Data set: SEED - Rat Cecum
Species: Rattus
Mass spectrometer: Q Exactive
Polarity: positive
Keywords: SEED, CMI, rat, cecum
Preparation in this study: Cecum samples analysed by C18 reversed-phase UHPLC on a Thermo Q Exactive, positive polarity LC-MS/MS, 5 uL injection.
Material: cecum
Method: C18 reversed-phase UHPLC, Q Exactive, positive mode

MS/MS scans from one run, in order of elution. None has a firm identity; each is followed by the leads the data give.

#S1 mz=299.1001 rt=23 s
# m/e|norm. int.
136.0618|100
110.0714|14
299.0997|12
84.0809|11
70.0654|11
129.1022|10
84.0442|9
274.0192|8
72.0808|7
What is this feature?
Best ion formula, uncertain: C14H16N2NaO4+. Another ion of the same compound would help confirm this.

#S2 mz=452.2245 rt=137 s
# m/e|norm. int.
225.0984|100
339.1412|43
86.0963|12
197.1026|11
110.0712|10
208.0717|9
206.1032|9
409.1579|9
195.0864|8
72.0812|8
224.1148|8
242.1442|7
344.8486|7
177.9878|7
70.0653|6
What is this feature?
Fragments with one fitting formula: 110.0712 C5H8N3+, 86.0963 C5H12N+, 72.0812 C4H10N+, 70.0653 C4H8N+.

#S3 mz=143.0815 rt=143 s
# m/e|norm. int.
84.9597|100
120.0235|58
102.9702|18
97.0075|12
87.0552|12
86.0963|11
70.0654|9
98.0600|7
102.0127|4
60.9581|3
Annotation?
Best ion formula, uncertain: C6H11N2O2+. Some main peaks are unassigned, so the spectrum may be mixed.

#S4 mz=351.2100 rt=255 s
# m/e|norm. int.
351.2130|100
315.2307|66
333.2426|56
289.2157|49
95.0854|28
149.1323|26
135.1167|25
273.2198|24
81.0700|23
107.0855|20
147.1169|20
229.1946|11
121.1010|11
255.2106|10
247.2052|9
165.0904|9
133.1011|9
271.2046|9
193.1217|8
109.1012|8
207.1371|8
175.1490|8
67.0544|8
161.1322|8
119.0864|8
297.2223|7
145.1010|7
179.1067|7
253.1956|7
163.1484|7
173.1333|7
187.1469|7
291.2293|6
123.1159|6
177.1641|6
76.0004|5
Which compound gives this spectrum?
Fragments with one fitting formula: 163.1484 C12H19+, 161.1322 C12H17+, 149.1323 C11H17+, 147.1169 C11H15+, 145.1010 C11H13+, 135.1167 C10H15+, 133.1011 C10H13+, 121.1010 C9H13+, 109.1012 C8H13+, 107.0855 C8H11+, 95.0854 C7H11+, 81.0700 C6H9+, 67.0544 C5H7+.

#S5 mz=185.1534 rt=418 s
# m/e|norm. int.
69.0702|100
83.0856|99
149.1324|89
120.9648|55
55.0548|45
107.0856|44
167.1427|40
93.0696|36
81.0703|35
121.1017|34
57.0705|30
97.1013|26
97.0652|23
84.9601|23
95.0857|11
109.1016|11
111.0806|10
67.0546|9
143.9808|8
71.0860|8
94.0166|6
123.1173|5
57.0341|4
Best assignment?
[M+H]+ of C11H20O2; probably delta-Undecalactone, CCCCCCC1CCCC(=O)O1 or a near isomer.
Peak formulas, by exact mass: 55.0548 C4H7+ | 57.0341 C3H5O+ | 57.0705 C4H9+ | 67.0546 C5H7+ | 69.0702 C5H9+ | 71.0860 C5H11+ | 81.0703 C6H9+ | 83.0856 C6H11+ | 93.0696 C7H9+ | 95.0857 C7H11+ | 97.0652 C6H9O+ | 97.1013 C7H13+ | 107.0856 C8H11+ | 109.1016 C8H13+ | 111.0806 C7H11O+ | 121.1017 C9H13+ | 123.1173 C9H15+ | 149.1324 C11H17+ | 167.1427 C11H19O+
Ranked candidates: delta-Undecalactone, CCCCCCC1CCCC(=O)O1 as [M+H]+: 31% | 11-hydroxyundecanoic acid, O=C(O)CCCCCCCCCCO as [M+H-H2O]+: 6% | CCCCCCC1(C)CCC(=O)O1 as [M+H]+: 4% | something else: 59%

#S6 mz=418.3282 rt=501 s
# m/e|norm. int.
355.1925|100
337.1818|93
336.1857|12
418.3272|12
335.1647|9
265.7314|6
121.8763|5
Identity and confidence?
Ion formula C24H45NNaO3+; adduct and structure open. Another ion of the same compound would help confirm this. Some main peaks are unassigned, so the spectrum may be mixed.

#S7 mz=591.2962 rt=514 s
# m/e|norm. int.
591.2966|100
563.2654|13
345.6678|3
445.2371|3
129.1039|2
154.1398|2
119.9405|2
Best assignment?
Best ion formula, uncertain: C36H39N4O4+.
Peak formulas, by exact mass: 563.2654 C34H35N4O4+ | 591.2966 C36H39N4O4+ (precursor)

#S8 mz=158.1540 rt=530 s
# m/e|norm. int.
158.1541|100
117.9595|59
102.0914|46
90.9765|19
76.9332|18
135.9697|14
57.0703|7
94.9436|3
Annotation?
Likely formula C9H19NO ([M+H]+, ion C9H20NO+).

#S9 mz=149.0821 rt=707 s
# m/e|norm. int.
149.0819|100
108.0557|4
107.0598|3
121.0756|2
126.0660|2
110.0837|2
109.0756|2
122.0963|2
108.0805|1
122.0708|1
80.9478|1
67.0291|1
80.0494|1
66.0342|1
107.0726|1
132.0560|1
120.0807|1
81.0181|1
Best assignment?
Ion formula C7H9N4+; adduct and structure open. This scan alone may not settle the call.
Peak formulas, by exact mass: 66.0342 C4H4N+ | 67.0291 C3H3N2+ | 80.0494 C5H6N+ | 107.0598 C6H7N2+ | 108.0557 C5H6N3+ | 109.0756 C6H9N2+ | 122.0708 C6H8N3+ | 132.0560 C7H6N3+ | 149.0819 C7H9N4+ (precursor)

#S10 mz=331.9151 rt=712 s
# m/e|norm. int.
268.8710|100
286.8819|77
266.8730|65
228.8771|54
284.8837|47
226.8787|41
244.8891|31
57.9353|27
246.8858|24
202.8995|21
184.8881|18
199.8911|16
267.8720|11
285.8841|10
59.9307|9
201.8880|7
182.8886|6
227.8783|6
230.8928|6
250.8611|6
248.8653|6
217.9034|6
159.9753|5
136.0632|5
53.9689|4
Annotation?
Reads as inorganic or metal-containing ion.
